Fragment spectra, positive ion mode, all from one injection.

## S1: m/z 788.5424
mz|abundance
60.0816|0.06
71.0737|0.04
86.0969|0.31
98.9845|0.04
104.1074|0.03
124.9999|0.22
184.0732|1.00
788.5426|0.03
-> Probably PS 36:2, C42H78NO10P, as [M+H]+. Confidence 0.83. Energy setting: 27.5.
Peaks:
m/z 788.5426 C42H79NO10P+ precursor
m/z 184.0732 C5H15NO4P+
m/z 124.9999 C2H6O4P+
m/z 86.0969 C5H12N+
m/z 60.0816 C3H10N+

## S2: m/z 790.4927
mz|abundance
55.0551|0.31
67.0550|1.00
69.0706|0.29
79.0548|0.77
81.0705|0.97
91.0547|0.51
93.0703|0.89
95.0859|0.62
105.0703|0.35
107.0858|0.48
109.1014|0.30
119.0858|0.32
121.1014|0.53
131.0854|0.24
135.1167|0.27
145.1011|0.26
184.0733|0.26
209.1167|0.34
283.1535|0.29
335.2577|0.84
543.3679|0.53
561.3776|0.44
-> Low-mass fragments fit 145.1011 C11H13+, 135.1167 C10H15+, 131.0854 C10H11+, 121.1014 C9H13+, 119.0858 C9H11+, 109.1014 C8H13+, 107.0858 C8H11+, 105.0703 C8H9+, 95.0859 C7H11+, 93.0703 C7H9+, 91.0547 C7H7+. Energy setting: 27.5.

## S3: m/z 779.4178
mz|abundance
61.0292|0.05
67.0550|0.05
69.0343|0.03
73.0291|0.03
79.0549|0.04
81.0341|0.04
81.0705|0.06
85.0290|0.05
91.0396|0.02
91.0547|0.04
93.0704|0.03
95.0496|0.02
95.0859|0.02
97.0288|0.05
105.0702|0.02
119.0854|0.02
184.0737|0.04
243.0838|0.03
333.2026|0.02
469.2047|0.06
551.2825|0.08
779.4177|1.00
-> Low-mass fragments fit 119.0854 C9H11+, 105.0702 C8H9+, 97.0288 C5H5O2+, 95.0859 C7H11+, 95.0496 C6H7O+, 93.0704 C7H9+, 91.0547 C7H7+, 85.0290 C4H5O2+. Energy setting: 27.5.

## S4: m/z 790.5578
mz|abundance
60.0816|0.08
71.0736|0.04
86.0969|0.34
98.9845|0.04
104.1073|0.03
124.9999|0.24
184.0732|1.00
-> Tentatively the lipid PC 34:2;O2 (C42H80NO10P, [M+H]+). Confidence 0.64. Energy setting: 27.5.
Peaks:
m/z 184.0732 C5H15NO4P+
m/z 124.9999 C2H6O4P+
m/z 86.0969 C5H12N+
m/z 60.0816 C3H10N+

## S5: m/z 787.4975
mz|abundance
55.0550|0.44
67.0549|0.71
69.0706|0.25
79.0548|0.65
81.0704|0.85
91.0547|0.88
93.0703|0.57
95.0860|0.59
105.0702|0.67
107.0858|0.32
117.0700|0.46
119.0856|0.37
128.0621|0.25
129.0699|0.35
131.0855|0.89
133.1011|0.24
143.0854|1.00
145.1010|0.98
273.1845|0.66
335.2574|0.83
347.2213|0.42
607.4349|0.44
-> Mass differences fit C6H12O6 to 607.4349. Low-mass fragments fit 145.1010 C11H13+, 143.0854 C11H11+, 133.1011 C10H13+, 131.0855 C10H11+, 129.0699 C10H9+, 119.0856 C9H11+, 117.0700 C9H9+, 107.0858 C8H11+, 105.0702 C8H9+, 95.0860 C7H11+, 93.0703 C7H9+, 91.0547 C7H7+, 81.0704 C6H9+, 79.0548 C6H7+. Energy setting: 27.5.

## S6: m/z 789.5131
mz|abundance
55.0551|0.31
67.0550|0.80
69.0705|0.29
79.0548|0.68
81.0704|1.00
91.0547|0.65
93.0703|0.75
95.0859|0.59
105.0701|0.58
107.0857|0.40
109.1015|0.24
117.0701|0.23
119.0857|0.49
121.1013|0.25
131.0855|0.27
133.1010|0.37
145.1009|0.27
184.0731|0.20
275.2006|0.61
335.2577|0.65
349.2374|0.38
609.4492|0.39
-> Mass differences fit C6H12O6 to 609.4492. Low-mass fragments fit 145.1009 C11H13+, 133.1010 C10H13+, 131.0855 C10H11+, 121.1013 C9H13+, 119.0857 C9H11+, 117.0701 C9H9+, 109.1015 C8H13+, 107.0857 C8H11+, 105.0701 C8H9+, 95.0859 C7H11+, 93.0703 C7H9+, 91.0547 C7H7+, 81.0704 C6H9+, 79.0548 C6H7+. Energy setting: 27.5.

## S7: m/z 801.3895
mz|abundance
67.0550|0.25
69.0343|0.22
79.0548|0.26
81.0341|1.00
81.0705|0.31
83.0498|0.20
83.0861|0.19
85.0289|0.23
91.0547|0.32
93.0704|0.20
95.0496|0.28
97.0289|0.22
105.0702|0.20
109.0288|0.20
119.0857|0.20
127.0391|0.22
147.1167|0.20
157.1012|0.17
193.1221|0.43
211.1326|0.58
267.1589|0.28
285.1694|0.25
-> Tentative composition C39H61O17+. Confidence 0.81. Energy setting: 27.5.
Peaks:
m/z 285.1694 C15H25O5+
m/z 267.1589 C15H23O4+
m/z 211.1326 C12H19O3+
m/z 193.1221 C12H17O2+
m/z 157.1012 C12H13+
m/z 147.1167 C11H15+
m/z 127.0391 C6H7O3+
m/z 119.0857 C9H11+
m/z 109.0288 C6H5O2+
m/z 105.0702 C8H9+
m/z 97.0289 C5H5O2+
m/z 95.0496 C6H7O+
m/z 93.0704 C7H9+
m/z 91.0547 C7H7+
m/z 85.0289 C4H5O2+
m/z 83.0861 C6H11+
m/z 83.0498 C5H7O+
m/z 81.0705 C6H9+
m/z 81.0341 C5H5O+
m/z 79.0548 C6H7+
m/z 69.0343 C4H5O+
m/z 67.0550 C5H7+

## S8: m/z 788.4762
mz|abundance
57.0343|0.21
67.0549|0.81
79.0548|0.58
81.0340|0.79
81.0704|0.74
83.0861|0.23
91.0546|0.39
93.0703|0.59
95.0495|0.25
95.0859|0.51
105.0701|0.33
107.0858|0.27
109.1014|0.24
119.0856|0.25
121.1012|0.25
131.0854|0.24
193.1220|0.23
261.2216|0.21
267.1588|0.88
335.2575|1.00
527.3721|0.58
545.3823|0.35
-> Low-mass fragments fit 131.0854 C10H11+, 121.1012 C9H13+, 119.0856 C9H11+, 109.1014 C8H13+, 107.0858 C8H11+, 105.0701 C8H9+, 95.0859 C7H11+, 95.0495 C6H7O+, 93.0703 C7H9+, 91.0546 C7H7+, 83.0861 C6H11+, 81.0704 C6H9+, 81.0340 C5H5O+, 79.0548 C6H7+. Energy setting: 27.5.

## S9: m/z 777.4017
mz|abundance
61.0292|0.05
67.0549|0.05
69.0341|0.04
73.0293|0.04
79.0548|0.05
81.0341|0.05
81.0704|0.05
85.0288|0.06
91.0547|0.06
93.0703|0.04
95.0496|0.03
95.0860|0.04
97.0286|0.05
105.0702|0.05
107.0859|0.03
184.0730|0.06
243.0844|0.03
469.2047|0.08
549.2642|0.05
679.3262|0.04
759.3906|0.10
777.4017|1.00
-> Mass differences fit H2O to 759.3906. Low-mass fragments fit 107.0859 C8H11+, 105.0702 C8H9+, 97.0286 C5H5O2+, 95.0860 C7H11+, 95.0496 C6H7O+, 93.0703 C7H9+, 91.0547 C7H7+, 85.0288 C4H5O2+, 81.0704 C6H9+, 79.0548 C6H7+. Energy setting: 27.5.

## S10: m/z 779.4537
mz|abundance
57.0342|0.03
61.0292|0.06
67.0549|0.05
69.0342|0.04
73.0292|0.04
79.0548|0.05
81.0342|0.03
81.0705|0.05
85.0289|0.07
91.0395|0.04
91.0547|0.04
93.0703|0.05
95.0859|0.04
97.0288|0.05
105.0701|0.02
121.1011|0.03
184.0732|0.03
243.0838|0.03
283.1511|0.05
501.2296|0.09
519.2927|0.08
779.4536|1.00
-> Low-mass fragments fit 121.1011 C9H13+, 105.0701 C8H9+, 97.0288 C5H5O2+, 95.0859 C7H11+, 93.0703 C7H9+, 91.0547 C7H7+, 91.0395 C3H7O3+, 85.0289 C4H5O2+, 79.0548 C6H7+. Energy setting: 27.5.

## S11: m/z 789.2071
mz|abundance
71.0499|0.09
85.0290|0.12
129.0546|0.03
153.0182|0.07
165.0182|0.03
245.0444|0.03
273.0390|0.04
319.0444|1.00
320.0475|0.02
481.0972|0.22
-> Tentatively CC1OC(Oc2c(-c3cc(O)c(O)c(O)c3)oc3cc(O)cc(O)c3c2=O)C(OC2OC(CO)C(O)C(OC3OC(CO)C(O)C(O)C3O)C2O)C(O)C1O or a related isomer (C33H40O22, [M+H]+). Confidence 0.53. Energy setting: 27.5.
Peaks:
m/z 481.0972 C21H21O13+
m/z 319.0444 C15H11O8+
m/z 273.0390 C14H9O6+
m/z 153.0182 C7H5O4+
m/z 85.0290 C4H5O2+
m/z 71.0499 C4H7O+

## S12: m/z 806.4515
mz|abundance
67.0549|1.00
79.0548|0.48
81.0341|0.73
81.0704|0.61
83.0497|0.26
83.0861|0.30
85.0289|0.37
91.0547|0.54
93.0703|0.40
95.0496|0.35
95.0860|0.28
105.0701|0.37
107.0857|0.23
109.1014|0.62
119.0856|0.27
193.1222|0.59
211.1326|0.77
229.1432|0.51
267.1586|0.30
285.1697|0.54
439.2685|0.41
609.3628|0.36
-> Tentative composition C39H68NO16+. Confidence 0.77. Energy setting: 27.5.
Peaks:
m/z 609.3628 C33H53O10+
m/z 439.2685 C24H39O7+
m/z 285.1697 C15H25O5+
m/z 267.1586 C15H23O4+
m/z 229.1432 C12H21O4+
m/z 211.1326 C12H19O3+
m/z 193.1222 C12H17O2+
m/z 119.0856 C9H11+
m/z 109.1014 C8H13+
m/z 107.0857 C8H11+
m/z 105.0701 C8H9+
m/z 95.0860 C7H11+
m/z 95.0496 C6H7O+
m/z 93.0703 C7H9+
m/z 91.0547 C7H7+
m/z 85.0289 C4H5O2+
m/z 83.0861 C6H11+
m/z 83.0497 C5H7O+
m/z 81.0704 C6H9+
m/z 81.0341 C5H5O+
m/z 79.0548 C6H7+
m/z 67.0549 C5H7+

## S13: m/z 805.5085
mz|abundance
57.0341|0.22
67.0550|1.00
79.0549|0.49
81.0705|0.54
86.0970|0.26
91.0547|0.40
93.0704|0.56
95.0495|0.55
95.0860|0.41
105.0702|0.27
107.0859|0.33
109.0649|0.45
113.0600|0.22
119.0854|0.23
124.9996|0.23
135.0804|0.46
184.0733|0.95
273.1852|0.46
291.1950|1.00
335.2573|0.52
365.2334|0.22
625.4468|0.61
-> Mass differences fit C6H12O6 to 625.4468. Low-mass fragments fit 135.0804 C9H11O+, 119.0854 C9H11+, 113.0600 C6H9O2+, 109.0649 C7H9O+, 107.0859 C8H11+, 105.0702 C8H9+, 95.0860 C7H11+, 95.0495 C6H7O+, 93.0704 C7H9+, 91.0547 C7H7+. Energy setting: 27.5.

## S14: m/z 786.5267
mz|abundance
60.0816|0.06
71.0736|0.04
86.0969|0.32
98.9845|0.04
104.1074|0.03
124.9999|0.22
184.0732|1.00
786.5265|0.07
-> Probably PC 34:4;O2, C42H76NO10P, as [M+H]+. Confidence 0.80. Energy setting: 27.5.
Peaks:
m/z 786.5265 C42H77NO10P+ precursor
m/z 184.0732 C5H15NO4P+
m/z 124.9999 C2H6O4P+
m/z 86.0969 C5H12N+
m/z 60.0816 C3H10N+

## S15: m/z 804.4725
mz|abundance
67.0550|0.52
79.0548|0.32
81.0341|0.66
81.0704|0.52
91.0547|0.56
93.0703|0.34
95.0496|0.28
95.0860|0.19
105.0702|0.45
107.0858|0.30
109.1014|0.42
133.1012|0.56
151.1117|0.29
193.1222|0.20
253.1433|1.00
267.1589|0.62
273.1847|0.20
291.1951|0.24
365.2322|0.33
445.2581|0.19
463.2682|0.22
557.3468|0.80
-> Ion C40H70NO15+, likely [M+NH4]+ of C40H66O15; structure open. Confidence 0.81. Energy setting: 27.5.
Peaks:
m/z 463.2682 C26H39O7+
m/z 365.2322 C21H33O5+
m/z 291.1951 C18H27O3+
m/z 273.1847 C18H25O2+
m/z 267.1589 C15H23O4+
m/z 253.1433 C14H21O4+
m/z 193.1222 C12H17O2+
m/z 151.1117 C10H15O+
m/z 133.1012 C10H13+
m/z 109.1014 C8H13+
m/z 107.0858 C8H11+
m/z 105.0702 C8H9+
m/z 95.0860 C7H11+
m/z 95.0496 C6H7O+
m/z 93.0703 C7H9+
m/z 91.0547 C7H7+
m/z 81.0704 C6H9+
m/z 81.0341 C5H5O+
m/z 79.0548 C6H7+
m/z 67.0550 C5H7+

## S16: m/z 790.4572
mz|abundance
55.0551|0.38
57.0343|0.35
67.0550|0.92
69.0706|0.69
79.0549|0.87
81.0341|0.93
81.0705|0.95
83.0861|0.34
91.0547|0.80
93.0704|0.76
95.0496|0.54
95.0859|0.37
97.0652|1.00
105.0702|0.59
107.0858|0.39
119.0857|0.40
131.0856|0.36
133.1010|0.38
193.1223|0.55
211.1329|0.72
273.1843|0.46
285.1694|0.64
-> Low-mass fragments fit 133.1010 C10H13+, 131.0856 C10H11+, 119.0857 C9H11+, 107.0858 C8H11+, 105.0702 C8H9+, 97.0652 C6H9O+, 95.0859 C7H11+, 95.0496 C6H7O+, 93.0704 C7H9+, 91.0547 C7H7+, 83.0861 C6H11+. Energy setting: 27.5.

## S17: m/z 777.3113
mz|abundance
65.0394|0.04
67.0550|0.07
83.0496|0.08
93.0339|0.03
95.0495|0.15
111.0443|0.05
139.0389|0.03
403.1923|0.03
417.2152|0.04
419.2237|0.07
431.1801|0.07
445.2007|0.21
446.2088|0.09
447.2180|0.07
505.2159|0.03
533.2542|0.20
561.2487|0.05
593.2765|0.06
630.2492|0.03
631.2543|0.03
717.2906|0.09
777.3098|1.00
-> Tentative composition C42H49O14+. Confidence 0.55. Energy setting: 27.5.
Peaks:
m/z 777.3098 C42H49O14+ precursor
m/z 717.2906 C40H45O12+ loss of C2H4O2
m/z 631.2543 C36H39O10+
m/z 593.2765 C34H41O9+
m/z 561.2487 C33H37O8+
m/z 533.2542 C32H37O7+
m/z 447.2180 C28H31O5+
m/z 446.2088 C28H30O5+•
m/z 445.2007 C28H29O5+
m/z 139.0389 C7H7O3+
m/z 111.0443 C6H7O2+
m/z 95.0495 C6H7O+
m/z 93.0339 C6H5O+
m/z 83.0496 C5H7O+
m/z 67.0550 C5H7+
m/z 65.0394 C5H5+

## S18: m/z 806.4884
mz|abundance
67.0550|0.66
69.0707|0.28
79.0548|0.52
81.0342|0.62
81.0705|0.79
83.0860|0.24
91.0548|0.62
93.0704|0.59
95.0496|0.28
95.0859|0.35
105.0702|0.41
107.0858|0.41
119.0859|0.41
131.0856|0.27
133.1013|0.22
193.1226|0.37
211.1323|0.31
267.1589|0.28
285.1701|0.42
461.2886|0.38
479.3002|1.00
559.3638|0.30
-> Low-mass fragments fit 133.1013 C10H13+, 131.0856 C10H11+, 119.0859 C9H11+, 107.0858 C8H11+, 105.0702 C8H9+, 95.0859 C7H11+, 95.0496 C6H7O+, 93.0704 C7H9+, 91.0548 C7H7+, 83.0860 C6H11+, 79.0548 C6H7+. Energy setting: 27.5.

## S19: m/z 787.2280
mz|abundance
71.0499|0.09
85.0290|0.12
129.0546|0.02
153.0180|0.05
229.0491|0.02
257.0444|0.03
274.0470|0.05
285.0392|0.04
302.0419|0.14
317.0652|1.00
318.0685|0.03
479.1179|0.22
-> Tentatively COc1cc(-c2oc3cc(OC4OC(COC5OC(C)C(O)C(O)C5O)C(O)C(O)C4O)cc(O)c3c(=O)c2OC2OC(CO)C(O)C(O)C2O)ccc1O or a related isomer (C34H42O21, [M+H]+). Confidence 0.53. Energy setting: 27.5.
Peaks:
m/z 479.1179 C22H23O12+
m/z 317.0652 C16H13O7+
m/z 302.0419 C15H10O7+•
m/z 285.0392 C15H9O6+
m/z 153.0180 C7H5O4+
m/z 85.0290 C4H5O2+
m/z 71.0499 C4H7O+
Ranked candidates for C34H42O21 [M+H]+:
COc1cc(-c2oc3cc(OC4OC(CO)C(O)C(O)C4O)cc(O)c3c(=O)c2OC2OC(COC3OC(C)C(O)C(O)C3O)C(O)C(O)C2O)ccc1O (0.12)
COc1cc(-c2oc3cc(OC4OC(CO)C(O)C(O)C4O)cc(O)c3c(=O)c2OC2OC(CO)C(O)C(O)C2OC2OC(C)C(O)C(O)C2O)ccc1O (0.06)
COc1cc(-c2oc3cc(OC4OC(COC5OC(C)C(O)C(O)C5O)C(O)C(O)C4O)cc(O)c3c(=O)c2OC2OC(CO)C(O)C(O)C2O)ccc1O (0.05)
COc1ccc(-c2oc3cc(OC4OC(CO)C(O)C(O)C4O)cc(O)c3c(=O)c2OC2OC(COC3OC(C)C(O)C(O)C3O)C(O)C(O)C2O)cc1O (0.05)
none of these (0.72)

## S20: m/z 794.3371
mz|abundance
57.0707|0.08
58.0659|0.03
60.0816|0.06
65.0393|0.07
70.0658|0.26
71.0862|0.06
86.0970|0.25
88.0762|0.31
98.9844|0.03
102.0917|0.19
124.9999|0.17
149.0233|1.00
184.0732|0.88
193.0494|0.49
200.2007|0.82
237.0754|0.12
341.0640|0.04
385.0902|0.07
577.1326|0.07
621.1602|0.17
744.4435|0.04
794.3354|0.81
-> Low-mass fragments fit 102.0917 C5H12NO+, 88.0762 C4H10NO+, 86.0970 C5H12N+. Energy setting: 27.5.

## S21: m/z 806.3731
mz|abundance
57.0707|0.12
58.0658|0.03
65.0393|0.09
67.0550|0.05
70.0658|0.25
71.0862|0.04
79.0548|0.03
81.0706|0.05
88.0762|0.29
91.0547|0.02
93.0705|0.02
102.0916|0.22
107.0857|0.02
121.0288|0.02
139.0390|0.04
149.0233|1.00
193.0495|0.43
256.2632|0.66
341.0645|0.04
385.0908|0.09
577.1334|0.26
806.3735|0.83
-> Low-mass fragments fit 102.0916 C5H12NO+, 88.0762 C4H10NO+. Energy setting: 27.5.

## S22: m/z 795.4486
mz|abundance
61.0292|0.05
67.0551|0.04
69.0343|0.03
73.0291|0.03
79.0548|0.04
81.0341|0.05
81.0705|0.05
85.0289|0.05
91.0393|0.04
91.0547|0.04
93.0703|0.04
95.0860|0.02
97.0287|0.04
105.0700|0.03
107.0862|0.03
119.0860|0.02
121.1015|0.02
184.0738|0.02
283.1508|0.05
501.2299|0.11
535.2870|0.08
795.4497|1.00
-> Tentative composition C40H68NaO14+. Confidence 0.59. Energy setting: 27.5.
Peaks:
m/z 795.4497 C40H68NaO14+ precursor
m/z 535.2870 C27H44NaO9+
m/z 501.2299 C22H38NaO11+
m/z 283.1508 C13H24NaO5+
m/z 184.0738 C9H12O4+•
m/z 121.1015 C9H13+
m/z 119.0860 C9H11+
m/z 107.0862 C8H11+
m/z 105.0700 C8H9+
m/z 97.0287 C5H5O2+
m/z 95.0860 C7H11+
m/z 93.0703 C7H9+
m/z 91.0547 C7H7+
m/z 91.0393 C3H7O3+
m/z 85.0289 C4H5O2+
m/z 81.0705 C6H9+
m/z 81.0341 C5H5O+
m/z 79.0548 C6H7+
m/z 73.0291 C3H5O2+
m/z 69.0343 C4H5O+
m/z 67.0551 C5H7+
m/z 61.0292 C2H5O2+

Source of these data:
Organism listed for the study: Kadsura longipedunculata
Mass spectrometer: Q Exactive
Dataset: Reference metabolome of Kadsura longipedunculata, several tissues, redundant spectra removed
